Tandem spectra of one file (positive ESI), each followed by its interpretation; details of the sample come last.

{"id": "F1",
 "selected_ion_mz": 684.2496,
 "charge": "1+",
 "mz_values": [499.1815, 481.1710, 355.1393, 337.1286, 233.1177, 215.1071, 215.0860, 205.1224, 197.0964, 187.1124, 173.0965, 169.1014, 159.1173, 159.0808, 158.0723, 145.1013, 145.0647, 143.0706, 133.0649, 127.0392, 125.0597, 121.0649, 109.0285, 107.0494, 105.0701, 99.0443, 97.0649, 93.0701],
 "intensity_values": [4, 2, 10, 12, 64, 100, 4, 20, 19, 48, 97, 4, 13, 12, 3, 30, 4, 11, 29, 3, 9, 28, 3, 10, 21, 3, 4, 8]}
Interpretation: Best ion formula, uncertain: C31H42NO16+. Confidence 0.66. RT = 193 s.
Peak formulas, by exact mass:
- 93.0701 C7H9+
- 97.0649 C6H9O+
- 105.0701 C8H9+
- 107.0494 C7H7O+
- 121.0649 C8H9O+
- 125.0597 C7H9O2+
- 133.0649 C9H9O+
- 143.0706 C7H11O3+
- 145.1013 C11H13+
- 159.0808 C11H11O+
- 159.1173 C12H15+
- 173.0965 C12H13O+
- 187.1124 C13H15O+
- 197.0964 C14H13O+
- 205.1224 C13H17O2+
- 215.0860 C17H11+
- 215.1071 C14H15O2+
- 233.1177 C14H17O3+
- 337.1286 C17H21O7+
- 355.1393 C17H23O8+

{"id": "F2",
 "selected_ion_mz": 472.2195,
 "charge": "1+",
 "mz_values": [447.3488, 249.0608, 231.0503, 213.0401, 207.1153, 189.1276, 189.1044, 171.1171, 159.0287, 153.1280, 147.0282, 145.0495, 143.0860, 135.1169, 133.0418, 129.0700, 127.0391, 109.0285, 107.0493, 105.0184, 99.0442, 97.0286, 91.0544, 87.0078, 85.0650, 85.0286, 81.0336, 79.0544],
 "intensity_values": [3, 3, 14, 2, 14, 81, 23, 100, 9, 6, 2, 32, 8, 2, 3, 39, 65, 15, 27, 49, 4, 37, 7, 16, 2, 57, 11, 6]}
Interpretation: Best ion formula, uncertain: C22H34NO10+. Confidence 0.68. RT = 193 s.
Peak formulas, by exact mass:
- 79.0544 C6H7+
- 81.0336 C5H5O+
- 85.0286 C4H5O2+
- 87.0078 C3H3O3+
- 91.0544 C7H7+
- 97.0286 C5H5O2+
- 105.0184 C3H5O4+
- 107.0493 C7H7O+
- 109.0285 C6H5O2+
- 127.0391 C6H7O3+
- 129.0700 C10H9+
- 143.0860 C11H11+
- 145.0495 C6H9O4+
- 153.1280 C10H17O+
- 159.0287 C6H7O5+
- 171.1171 C13H15+
- 189.1276 C13H17O+
- 231.0503 C9H11O7+

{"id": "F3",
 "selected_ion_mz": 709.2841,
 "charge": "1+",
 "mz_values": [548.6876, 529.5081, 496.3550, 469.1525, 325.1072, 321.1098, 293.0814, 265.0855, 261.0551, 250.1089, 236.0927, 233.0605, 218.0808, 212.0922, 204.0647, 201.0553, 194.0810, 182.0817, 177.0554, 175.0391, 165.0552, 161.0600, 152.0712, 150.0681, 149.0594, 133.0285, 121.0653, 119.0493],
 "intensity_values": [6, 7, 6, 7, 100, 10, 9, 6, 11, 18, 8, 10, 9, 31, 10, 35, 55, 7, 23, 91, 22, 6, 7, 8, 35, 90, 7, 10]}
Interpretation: Low-mass fragments fit 152.0712 C8H10NO2+, 121.0653 C8H9O+. RT = 194 s

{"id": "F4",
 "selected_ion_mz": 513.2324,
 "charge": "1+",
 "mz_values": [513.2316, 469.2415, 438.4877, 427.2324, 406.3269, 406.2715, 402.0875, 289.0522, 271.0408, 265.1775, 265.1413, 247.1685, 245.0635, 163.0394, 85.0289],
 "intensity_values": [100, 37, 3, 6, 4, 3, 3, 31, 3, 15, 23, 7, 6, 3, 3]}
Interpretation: Candidate ion formulas, none certain: C23H38NaO11+ (82% of fragment height). Losses from the precursor: CO2 to 469.2415, C3H2O3 to 427.2324. Low-mass fragments fit 85.0289 C4H5O2+. RT = 196 s

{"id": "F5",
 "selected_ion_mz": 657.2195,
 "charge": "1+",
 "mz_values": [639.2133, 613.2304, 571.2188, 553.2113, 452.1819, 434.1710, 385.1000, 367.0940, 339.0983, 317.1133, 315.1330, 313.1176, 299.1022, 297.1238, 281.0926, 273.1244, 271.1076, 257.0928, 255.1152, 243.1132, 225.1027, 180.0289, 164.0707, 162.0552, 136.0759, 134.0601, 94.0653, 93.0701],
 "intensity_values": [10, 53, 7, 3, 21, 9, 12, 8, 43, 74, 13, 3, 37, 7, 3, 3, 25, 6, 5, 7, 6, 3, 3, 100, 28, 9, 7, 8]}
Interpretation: Losses from the precursor: CO2 to 613.2304. Low-mass fragments fit 136.0759 C8H10NO+, 94.0653 C6H8N+, 93.0701 C7H9+. Often a marker: 136.0759 (tyrosine immonium); isomers are possible. RT = 197 s

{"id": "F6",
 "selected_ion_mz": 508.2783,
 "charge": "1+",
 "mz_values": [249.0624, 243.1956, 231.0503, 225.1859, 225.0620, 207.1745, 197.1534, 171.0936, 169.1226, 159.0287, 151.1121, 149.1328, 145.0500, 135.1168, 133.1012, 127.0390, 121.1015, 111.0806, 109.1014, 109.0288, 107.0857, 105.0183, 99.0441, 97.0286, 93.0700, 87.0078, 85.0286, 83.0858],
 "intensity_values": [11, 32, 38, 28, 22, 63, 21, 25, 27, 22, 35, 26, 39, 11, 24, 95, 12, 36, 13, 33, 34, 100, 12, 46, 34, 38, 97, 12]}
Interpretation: Low-mass fragments fit 151.1121 C10H15O+, 149.1328 C11H17+, 135.1168 C10H15+, 133.1012 C10H13+, 121.1015 C9H13+, 111.0806 C7H11O+, 109.1014 C8H13+, 109.0288 C6H5O2+, 107.0857 C8H11+, 105.0183 C3H5O4+, 97.0286 C5H5O2+, 93.0700 C7H9+, 87.0078 C3H3O3+, 85.0286 C4H5O2+, 83.0858 C6H11+. RT = 197 s

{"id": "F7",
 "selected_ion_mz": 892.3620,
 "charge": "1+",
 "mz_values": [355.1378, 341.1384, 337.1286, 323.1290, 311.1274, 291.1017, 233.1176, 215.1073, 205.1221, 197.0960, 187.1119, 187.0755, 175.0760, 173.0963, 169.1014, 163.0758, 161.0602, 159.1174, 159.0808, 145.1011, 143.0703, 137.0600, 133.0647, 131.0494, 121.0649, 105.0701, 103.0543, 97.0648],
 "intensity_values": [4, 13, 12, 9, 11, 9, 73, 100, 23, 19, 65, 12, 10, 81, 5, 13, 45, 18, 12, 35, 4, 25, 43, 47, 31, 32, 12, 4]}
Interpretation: Best ion formula, uncertain: C43H58NO19+. This scan alone may not settle the call. Confidence 0.79. RT = 198 s.
Peak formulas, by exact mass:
- 97.0648 C6H9O+
- 103.0543 C8H7+
- 105.0701 C8H9+
- 121.0649 C8H9O+
- 131.0494 C9H7O+
- 133.0647 C9H9O+
- 137.0600 C8H9O2+
- 143.0703 C7H11O3+
- 145.1011 C11H13+
- 159.0808 C11H11O+
- 159.1174 C12H15+
- 161.0602 C10H9O2+
- 163.0758 C10H11O2+
- 169.1014 C13H13+
- 173.0963 C12H13O+
- 175.0760 C11H11O2+
- 187.0755 C12H11O2+
- 187.1119 C13H15O+
- 197.0960 C14H13O+
- 205.1221 C13H17O2+
- 215.1073 C14H15O2+
- 233.1176 C14H17O3+
- 291.1017 C19H15O3+
- 311.1274 C19H19O4+
- 323.1290 C20H19O4+
- 337.1286 C17H21O7+
- 341.1384 C20H21O5+
- 355.1378 C17H23O8+

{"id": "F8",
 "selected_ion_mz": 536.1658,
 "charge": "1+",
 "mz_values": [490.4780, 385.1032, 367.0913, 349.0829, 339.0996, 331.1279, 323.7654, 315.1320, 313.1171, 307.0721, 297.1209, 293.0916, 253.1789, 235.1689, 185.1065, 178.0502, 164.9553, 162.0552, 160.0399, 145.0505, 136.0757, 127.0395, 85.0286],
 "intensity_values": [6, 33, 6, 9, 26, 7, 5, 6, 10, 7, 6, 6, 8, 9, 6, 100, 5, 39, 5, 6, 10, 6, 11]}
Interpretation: Low-mass fragments fit 127.0395 C6H7O3+, 85.0286 C4H5O2+. RT = 198 s

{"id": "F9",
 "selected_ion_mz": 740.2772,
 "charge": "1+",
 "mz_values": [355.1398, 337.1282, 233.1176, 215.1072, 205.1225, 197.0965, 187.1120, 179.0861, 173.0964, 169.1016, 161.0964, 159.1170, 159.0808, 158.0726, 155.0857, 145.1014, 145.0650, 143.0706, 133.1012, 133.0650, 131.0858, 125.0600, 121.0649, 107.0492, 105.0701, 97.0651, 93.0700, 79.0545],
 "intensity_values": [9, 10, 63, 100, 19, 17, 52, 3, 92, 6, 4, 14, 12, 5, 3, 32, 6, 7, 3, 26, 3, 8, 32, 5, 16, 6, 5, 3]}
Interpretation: Candidate ion formulas, none certain: C34H46NO17+ (100% of fragment height). If right, neutral C34H42O17, [M+NH4]+. If C34H46NO17+: assigned ions: 355.1398 C17H23O8+, 337.1282 C17H21O7+, 233.1176 C14H17O3+, 215.1072 C14H15O2+, 205.1225 C13H17O2+, 197.0965 C14H13O+, 187.1120 C13H15O+, 173.0964 C12H13O+, 169.1016 C13H13+, 159.1170 C12H15+, 159.0808 C11H11O+, 145.1014 C11H13+, 145.0650 C10H9O+, 143.0706 C7H11O3+, 133.0650 C9H9O+, 125.0600 C7H9O2+, 121.0649 C8H9O+, 107.0492 C7H7O+, 105.0701 C8H9+, 97.0651 C6H9O+, 93.0700 C7H9+. RT = 198 s

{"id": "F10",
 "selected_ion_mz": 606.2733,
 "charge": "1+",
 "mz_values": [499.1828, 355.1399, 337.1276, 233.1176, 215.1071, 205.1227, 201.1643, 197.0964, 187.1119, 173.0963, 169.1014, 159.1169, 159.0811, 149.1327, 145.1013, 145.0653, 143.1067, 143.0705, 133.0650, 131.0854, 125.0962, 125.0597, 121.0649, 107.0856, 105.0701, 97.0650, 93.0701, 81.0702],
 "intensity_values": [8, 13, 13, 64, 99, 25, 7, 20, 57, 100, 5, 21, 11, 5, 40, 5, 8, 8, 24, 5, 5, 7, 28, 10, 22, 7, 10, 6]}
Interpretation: Candidate ion formulas, none certain: C27H44NO14+ (97% of fragment height). Low-mass fragments fit 169.1014 C13H13+, 159.1169 C12H15+, 149.1327 C11H17+, 145.1013 C11H13+, 143.0705 C7H11O3+, 131.0854 C10H11+, 107.0856 C8H11+, 105.0701 C8H9+, 97.0650 C6H9O+, 93.0701 C7H9+, 81.0702 C6H9+. RT = 199 s

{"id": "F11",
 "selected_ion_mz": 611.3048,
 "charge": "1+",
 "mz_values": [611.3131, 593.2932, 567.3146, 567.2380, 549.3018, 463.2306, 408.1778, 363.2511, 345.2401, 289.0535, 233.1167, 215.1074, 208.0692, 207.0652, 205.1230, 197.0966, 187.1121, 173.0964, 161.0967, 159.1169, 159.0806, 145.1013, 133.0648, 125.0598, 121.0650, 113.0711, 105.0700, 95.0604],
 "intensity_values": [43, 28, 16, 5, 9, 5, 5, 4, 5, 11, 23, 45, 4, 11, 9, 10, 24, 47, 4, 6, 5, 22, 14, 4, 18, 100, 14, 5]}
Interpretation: C29H48NaO12+; most likely C29H48O12 as [M+Na]+. No structure assigned. This scan alone may not settle the call. Confidence 0.89. RT = 199 s.
Peak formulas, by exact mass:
- 105.0700 C8H9+
- 121.0650 C8H9O+
- 125.0598 C7H9O2+
- 133.0648 C9H9O+
- 145.1013 C11H13+
- 159.0806 C11H11O+
- 159.1169 C12H15+
- 161.0967 C11H13O+
- 173.0964 C12H13O+
- 187.1121 C13H15O+
- 197.0966 C14H13O+
- 205.1230 C13H17O2+
- 207.0652 C11H11O4+
- 215.1074 C14H15O2+
- 233.1167 C14H17O3+
- 289.0535 C9H14NaO9+
- 345.2401 C20H34NaO3+
- 463.2306 C23H36NaO8+
- 549.3018 C28H46NaO9+ (loss of CH2O3)
- 567.3146 C28H48NaO10+ (loss of CO2)
- 593.2932 C29H46NaO11+ (loss of H2O)

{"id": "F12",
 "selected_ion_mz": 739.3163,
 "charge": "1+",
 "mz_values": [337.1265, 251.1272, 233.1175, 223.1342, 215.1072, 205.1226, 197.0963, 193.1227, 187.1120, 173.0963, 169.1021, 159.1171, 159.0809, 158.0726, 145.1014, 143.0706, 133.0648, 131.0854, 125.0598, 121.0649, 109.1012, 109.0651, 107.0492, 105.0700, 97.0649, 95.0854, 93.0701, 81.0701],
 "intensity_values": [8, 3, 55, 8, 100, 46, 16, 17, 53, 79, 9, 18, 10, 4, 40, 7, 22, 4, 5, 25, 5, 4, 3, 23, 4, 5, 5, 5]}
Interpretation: Best ion formula, uncertain: C36H51O16+. This ion alone may not settle the call. Confidence 0.86. RT = 200 s.
Peak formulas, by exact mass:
- 81.0701 C6H9+
- 93.0701 C7H9+
- 95.0854 C7H11+
- 97.0649 C6H9O+
- 105.0700 C8H9+
- 109.1012 C8H13+
- 121.0649 C8H9O+
- 125.0598 C7H9O2+
- 131.0854 C10H11+
- 133.0648 C9H9O+
- 143.0706 C7H11O3+
- 145.1014 C11H13+
- 159.0809 C11H11O+
- 159.1171 C12H15+
- 169.1021 C13H13+
- 173.0963 C12H13O+
- 187.1120 C13H15O+
- 193.1227 C12H17O2+
- 197.0963 C14H13O+
- 205.1226 C13H17O2+
- 215.1072 C14H15O2+
- 223.1342 C13H19O3+
- 233.1175 C14H17O3+

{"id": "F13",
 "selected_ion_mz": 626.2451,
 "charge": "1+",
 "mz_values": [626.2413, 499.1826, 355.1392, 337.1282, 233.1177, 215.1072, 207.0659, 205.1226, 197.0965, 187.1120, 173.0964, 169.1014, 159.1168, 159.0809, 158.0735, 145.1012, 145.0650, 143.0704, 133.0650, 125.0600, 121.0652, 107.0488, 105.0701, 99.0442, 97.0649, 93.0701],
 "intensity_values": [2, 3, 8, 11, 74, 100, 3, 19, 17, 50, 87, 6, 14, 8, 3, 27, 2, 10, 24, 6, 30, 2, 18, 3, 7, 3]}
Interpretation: Best ion formula, uncertain: C29H40NO14+. Confidence 0.69. RT = 200 s.
Peak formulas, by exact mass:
- 97.0649 C6H9O+
- 105.0701 C8H9+
- 121.0652 C8H9O+
- 125.0600 C7H9O2+
- 133.0650 C9H9O+
- 143.0704 C7H11O3+
- 145.1012 C11H13+
- 159.0809 C11H11O+
- 159.1168 C12H15+
- 169.1014 C13H13+
- 173.0964 C12H13O+
- 187.1120 C13H15O+
- 197.0965 C14H13O+
- 205.1226 C13H17O2+
- 215.1072 C14H15O2+
- 233.1177 C14H17O3+
- 337.1282 C17H21O7+
- 355.1392 C17H23O8+
- 626.2413 C29H40NO14+ (precursor)

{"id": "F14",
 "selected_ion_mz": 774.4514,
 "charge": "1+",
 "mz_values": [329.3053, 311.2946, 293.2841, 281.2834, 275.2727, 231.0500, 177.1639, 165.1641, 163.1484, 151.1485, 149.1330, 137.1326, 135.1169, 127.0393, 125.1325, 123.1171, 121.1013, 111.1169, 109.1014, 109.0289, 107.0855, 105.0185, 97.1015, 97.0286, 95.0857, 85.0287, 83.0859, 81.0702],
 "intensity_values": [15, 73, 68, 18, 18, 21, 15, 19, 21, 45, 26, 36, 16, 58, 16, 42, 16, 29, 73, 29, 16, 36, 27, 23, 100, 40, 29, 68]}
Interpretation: Low-mass fragments fit 165.1641 C12H21+, 163.1484 C12H19+, 151.1485 C11H19+, 149.1330 C11H17+, 137.1326 C10H17+, 135.1169 C10H15+, 127.0393 C6H7O3+, 125.1325 C9H17+, 123.1171 C9H15+, 121.1013 C9H13+, 111.1169 C8H15+, 109.1014 C8H13+, 109.0289 C6H5O2+, 107.0855 C8H11+, 105.0185 C3H5O4+, 97.1015 C7H13+, 97.0286 C5H5O2+, 95.0857 C7H11+, 85.0287 C4H5O2+, 83.0859 C6H11+, 81.0702 C6H9+. RT = 200 s

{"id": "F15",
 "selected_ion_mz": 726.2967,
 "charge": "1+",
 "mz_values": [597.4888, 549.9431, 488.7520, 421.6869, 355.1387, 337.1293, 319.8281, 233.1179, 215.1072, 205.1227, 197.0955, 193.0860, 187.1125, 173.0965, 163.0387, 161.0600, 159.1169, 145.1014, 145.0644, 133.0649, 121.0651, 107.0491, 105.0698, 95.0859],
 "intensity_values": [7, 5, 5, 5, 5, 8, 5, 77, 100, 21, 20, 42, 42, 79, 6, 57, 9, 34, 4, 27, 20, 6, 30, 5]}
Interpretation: Candidate ion formulas, none certain: C34H48NO16+ (93% of fragment height). If right, neutral C34H44O16, [M+NH4]+. If C34H48NO16+: assigned ions: 355.1387 C17H23O8+, 337.1293 C17H21O7+, 233.1179 C14H17O3+, 215.1072 C14H15O2+, 205.1227 C13H17O2+, 197.0955 C14H13O+, 193.0860 C11H13O3+, 187.1125 C13H15O+, 173.0965 C12H13O+, 163.0387 C9H7O3+, 161.0600 C10H9O2+, 159.1169 C12H15+, 145.1014 C11H13+, 145.0644 C10H9O+, 133.0649 C9H9O+, 121.0651 C8H9O+, 107.0491 C7H7O+, 105.0698 C8H9+, 95.0859 C7H11+. RT = 202 s

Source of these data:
Sample origin: Cucumis melo
Acquired on: Q Exactive
Sample metadata: material: leaf 3; treatment: Pseudomonas 1606 and 3610 together
Dataset: bacterized plants
